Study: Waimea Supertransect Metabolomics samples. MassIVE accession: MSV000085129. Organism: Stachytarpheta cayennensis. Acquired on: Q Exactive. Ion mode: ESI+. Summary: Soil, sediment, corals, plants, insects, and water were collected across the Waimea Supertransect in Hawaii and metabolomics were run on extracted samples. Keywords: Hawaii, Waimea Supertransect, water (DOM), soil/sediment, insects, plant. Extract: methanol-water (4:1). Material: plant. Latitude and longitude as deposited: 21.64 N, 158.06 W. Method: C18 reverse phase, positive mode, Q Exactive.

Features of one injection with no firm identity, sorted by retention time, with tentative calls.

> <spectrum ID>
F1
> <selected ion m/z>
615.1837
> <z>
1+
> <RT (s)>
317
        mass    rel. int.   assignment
     105.846            4
     145.062           21  C8H10NaO+
     175.073            8 C9H12NaO2+
     203.068          100 C10H12NaO3+
     204.076           33 C10H13NaO3+•
     205.050            6   C11H9O4+
     205.083           16 C10H14NaO3+
     207.826            5
     229.047           17 C11H10NaO4+
     403.330            5
     408.833            4
     409.126           45 C21H22NaO7+
     494.186            5
     551.998            5
     571.189            9
-> Tentative composition C32H32NaO11+. A better scan would help confirm this.

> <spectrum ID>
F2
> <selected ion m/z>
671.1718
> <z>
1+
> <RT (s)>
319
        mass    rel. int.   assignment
     128.856            5
     177.055           16   C10H9O3+
     198.030           12
     207.066            8  C11H11O4+
     208.069            6
     209.082           11  C11H13O4+
     228.040            7
     229.048           15 C11H10NaO4+
     259.058          100 C12H12NaO5+
     290.819            7
     434.093            7
     465.116           11 C23H22NaO9+
     583.822            6
     671.171           12  precursor
-> Tentative composition C34H32NaO13+. A better scan would help confirm this.

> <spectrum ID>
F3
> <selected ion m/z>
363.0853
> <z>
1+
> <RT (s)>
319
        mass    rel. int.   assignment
      90.977           22
     158.964           10
     191.085            5 C15H11+ (C6H4O6 lost)
     219.080            4 C16H11O+ (C5H4O5 lost)
     247.075           16 C17H11O2+ (C4H4O4 lost)
     275.070           34 C18H11O3+ (C3H4O3 lost)
     303.065          100 C19H11O4+ (C2H4O2 lost)
     331.060           16 C20H11O5+ (CH4O lost)
     335.091            3
     363.085           45  precursor
-> Tentative composition C21H15O6+.

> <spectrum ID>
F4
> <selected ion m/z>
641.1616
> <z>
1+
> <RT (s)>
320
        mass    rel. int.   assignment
     227.032            7 C11H8NaO4+
     228.039           16 C11H9NaO4+•
     229.047          100 C11H10NaO4+
     230.055            7
     231.063           13 C11H12NaO4+
     390.107            7
     391.115            3
     435.104           57 C22H20NaO8+
     436.113            3
     553.188            6
     565.145            5
     597.174           23 C32H30NaO10+ (CO2 lost)
-> Tentative composition C33H30NaO12+. This ion alone may not settle the call.

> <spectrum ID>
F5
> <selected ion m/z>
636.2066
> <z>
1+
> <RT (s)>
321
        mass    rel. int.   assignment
     147.044            8    C9H7O2+
     175.039           23   C10H7O3+
     193.050           20   C10H9O4+
     205.050           13   C11H9O4+
     206.054            7
     207.065          100  C11H11O4+
     275.071            4
     303.066            7  C19H11O4+
     307.097            4
     335.092            8  C20H15O5+
     336.094            4
     337.099            4
     363.086           14  C21H15O6+
     381.095           10
     395.112           30  C22H19O7+
-> Likely formula C33H30O12 ([M+NH4]+, ion C33H34NO12+).

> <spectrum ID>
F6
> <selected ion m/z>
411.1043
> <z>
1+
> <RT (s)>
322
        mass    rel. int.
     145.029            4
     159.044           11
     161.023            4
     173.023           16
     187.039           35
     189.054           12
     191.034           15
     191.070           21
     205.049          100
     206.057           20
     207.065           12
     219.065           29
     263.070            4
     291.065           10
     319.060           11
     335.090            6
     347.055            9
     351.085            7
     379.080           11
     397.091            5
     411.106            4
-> Mass differences fit CH4O to 379.080. No formula scored well. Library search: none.

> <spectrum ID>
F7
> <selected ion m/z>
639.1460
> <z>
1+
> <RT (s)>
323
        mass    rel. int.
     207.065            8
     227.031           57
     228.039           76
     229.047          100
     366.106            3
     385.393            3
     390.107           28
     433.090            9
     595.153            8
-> Candidate ion formulas, none certain: C33H28NaO12+ (score 0.56, explains 81%). The first would be C33H28O12 as [M+Na]+. Under C33H28NaO12+: fragment formulas: 433.090 C22H18NaO8+, 229.047 C11H10NaO4+, 227.031 C11H8NaO4+, 207.065 C11H11O4+. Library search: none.

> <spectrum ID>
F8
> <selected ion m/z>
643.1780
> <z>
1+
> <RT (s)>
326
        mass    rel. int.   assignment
     199.036           31 C10H8NaO3+
     202.059           10
     203.068           10 C10H12NaO3+
     213.052            5 C11H10NaO3+
     229.047           25 C11H10NaO4+
     231.063          100 C11H12NaO4+
     409.126           12 C21H22NaO7+
     437.121            9 C22H22NaO8+
-> Likely formula C33H32O12 ([M+Na]+, ion C33H32NaO12+).

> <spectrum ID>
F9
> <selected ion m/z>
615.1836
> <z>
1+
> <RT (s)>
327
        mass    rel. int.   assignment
     145.062           28  C8H10NaO+
     175.074            5 C9H12NaO2+
     203.068          100 C10H12NaO3+
     204.075           40 C10H13NaO3+•
     205.083           16 C10H14NaO3+
     229.047            7 C11H10NaO4+
     381.132            4
     409.126           44 C21H22NaO7+
     571.193            4 C31H32NaO9+ (CO2 lost)
     615.183            3  precursor
-> Tentative composition C32H32NaO11+. A better scan would help confirm this.

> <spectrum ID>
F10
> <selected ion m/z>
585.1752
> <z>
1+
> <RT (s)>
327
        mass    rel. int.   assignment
      91.054            4
     119.050            9     C8H7O+
     131.049            8     C9H7O+
     147.044           26    C9H7O2+
     161.060            9   C10H9O2+
     175.039           16   C10H7O3+
     179.071            8  C10H11O3+
     189.055           24   C11H9O3+
     193.050           11   C10H9O4+
     207.065          100  C11H11O4+
     259.075            5  C18H11O2+
     285.056            4
     287.071           10  C19H11O3+
     288.076            5
     317.081            3
     318.090            5
     319.096           10  C20H15O4+
     345.075            4
     346.082            6
     347.091           19  C21H15O5+
     350.076            5
     363.086           12  C21H15O6+
     377.102           67  C22H17O6+
     378.108           13
     379.117           36  C22H19O6+
     535.133            3
     585.168            3
-> Tentative composition C33H29O10+.

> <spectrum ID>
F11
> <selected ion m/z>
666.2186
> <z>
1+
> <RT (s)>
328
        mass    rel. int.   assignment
     147.044           15    C9H7O2+
     165.055            4    C9H9O3+
     175.039           31   C10H7O3+
     191.034            3
     193.049           23   C10H9O4+
     205.049           40   C11H9O4+
     206.057           16 C11H10O4+•
     207.065          100  C11H11O4+
     333.075            3
     335.090            6
     351.085            3
     361.073            3
     411.108            6  C22H19O8+
-> Tentative composition C34H36NO13+. This ion alone may not settle the call.

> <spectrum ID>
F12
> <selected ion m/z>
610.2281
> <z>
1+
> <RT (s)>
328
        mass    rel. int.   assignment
      93.070            9      C7H9+
     121.065           25     C8H9O+
     146.981            4
     147.044            7    C9H7O2+
     149.060          100    C9H9O2+
     175.039           15   C10H7O3+
     181.086           32  C10H13O3+
     193.049           19
     205.050            4
     207.065           75  C11H11O4+
     249.091            7  C17H13O2+
     277.086           12  C18H13O3+
     295.095           22
     305.081            8  C19H13O4+
     309.112           15  C19H17O4+
     310.299            5
     337.108           23  C20H17O5+
     369.133           23  C21H21O6+
     436.906            3
     507.220            4
-> Likely formula C32H32O11 ([M+NH4]+, ion C32H36NO11+).

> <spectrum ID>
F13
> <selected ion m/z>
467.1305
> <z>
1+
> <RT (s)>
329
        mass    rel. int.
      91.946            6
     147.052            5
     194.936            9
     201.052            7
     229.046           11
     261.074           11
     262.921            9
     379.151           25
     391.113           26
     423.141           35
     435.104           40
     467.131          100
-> Likely formula C23H24O9 ([M+Na]+, ion C23H24NaO9+).

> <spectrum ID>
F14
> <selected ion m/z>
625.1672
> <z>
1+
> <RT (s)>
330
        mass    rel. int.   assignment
     100.027            3
     148.895            4
     182.032            4
     197.020            5 C10H6NaO3+
     224.015            4
     229.047           15 C11H10NaO4+
     384.466            4
     401.099          100 C22H18NaO6+
     401.148            7
     542.722            4
     607.159           14 C33H28NaO10+ (H2O lost)
     625.165           15  precursor
-> Tentative composition C33H30NaO11+. This ion alone may not settle the call.

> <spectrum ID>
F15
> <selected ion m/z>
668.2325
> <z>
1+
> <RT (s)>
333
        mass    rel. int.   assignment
     147.044            4    C9H7O2+
     175.039           22   C10H7O3+
     193.049           18   C10H9O4+
     207.065          100  C11H11O4+
     363.086            6  C21H15O6+
-> Tentative composition C34H38NO13+.

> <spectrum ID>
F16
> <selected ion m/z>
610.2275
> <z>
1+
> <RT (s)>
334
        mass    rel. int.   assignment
     147.044            7    C9H7O2+
     149.060            5    C9H9O2+
     175.039           20   C10H7O3+
     193.049           21   C10H9O4+
     207.065          100  C11H11O4+
     363.086            6  C21H15O6+
-> Tentative composition C32H36NO11+.

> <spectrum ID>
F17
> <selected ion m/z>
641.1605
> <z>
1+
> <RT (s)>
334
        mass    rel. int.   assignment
      91.952            3
     229.047          100 C11H10NaO4+
     230.055           76 C11H11NaO4+•
     435.104           27
     437.120            9 C22H22NaO8+
     641.155            3
-> Tentative composition C33H30NaO12+. This ion alone may not settle the call.

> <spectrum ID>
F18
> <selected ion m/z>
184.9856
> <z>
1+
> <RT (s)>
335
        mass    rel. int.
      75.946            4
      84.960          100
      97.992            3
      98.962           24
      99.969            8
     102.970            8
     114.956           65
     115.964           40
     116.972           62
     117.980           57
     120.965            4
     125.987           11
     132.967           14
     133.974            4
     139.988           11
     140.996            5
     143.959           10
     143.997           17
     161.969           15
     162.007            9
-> Likely inorganic or metal-containing ion.

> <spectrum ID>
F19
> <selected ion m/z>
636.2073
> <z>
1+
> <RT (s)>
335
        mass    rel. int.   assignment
     147.044            9    C9H7O2+
     175.039           25   C10H7O3+
     193.049           22   C10H9O4+
     207.065          100  C11H11O4+
     363.086            4
     395.114            3
-> Likely formula C33H30O12 ([M+NH4]+, ion C33H34NO12+).
